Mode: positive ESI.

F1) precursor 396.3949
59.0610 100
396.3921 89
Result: Low-mass fragments fit 59.0610 C2H7N2+. Ranked ion formulas (unconfirmed): C24H50N3O+ (49% of fragment height). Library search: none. tR 3.3 min.

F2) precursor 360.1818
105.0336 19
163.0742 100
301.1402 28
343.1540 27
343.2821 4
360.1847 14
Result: Tentatively Di(propylene glycol) dibenzoate, CC(COCC(C)OC(=O)c1ccccc1)OC(=O)c1ccccc1 or a related isomer (C20H22O5, [M+NH4]+). tR 3.6 min.
Chance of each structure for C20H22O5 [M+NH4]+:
  Di(propylene glycol) dibenzoate, CC(COCC(C)OC(=O)c1ccccc1)OC(=O)c1ccccc1, p=0.40
  3-(3-benzoyloxypropoxy)propyl benzoate, O=C(OCCCOCCCOC(=O)c1ccccc1)c1ccccc1, p=0.08
  2-(2-benzoyloxypropoxy)propyl benzoate, CC(COC(=O)c1ccccc1)OCC(C)OC(=O)c1ccccc1, p=0.04
  2-(1-benzoyloxypropan-2-yloxy)propyl benzoate, CC(COC(=O)c1ccccc1)OC(C)COC(=O)c1ccccc1, p=0.03
  something else, p=0.45
Fragment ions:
  105.0336 = C7H5O+
  163.0742 = C10H11O2+
  343.1540 = C20H23O5+ loss of NH3

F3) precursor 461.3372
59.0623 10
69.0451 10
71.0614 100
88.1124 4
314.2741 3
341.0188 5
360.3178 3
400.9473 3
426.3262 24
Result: Low-mass fragments fit 71.0614 C3H7N2+, 69.0451 C3H5N2+. Ranked ion formulas (unconfirmed): C27H45N2O4+ (53% of fragment height). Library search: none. tR 3.8 min.

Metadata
Method: QTOF positive mode
Run type: standard
Material: lipid standards
Title: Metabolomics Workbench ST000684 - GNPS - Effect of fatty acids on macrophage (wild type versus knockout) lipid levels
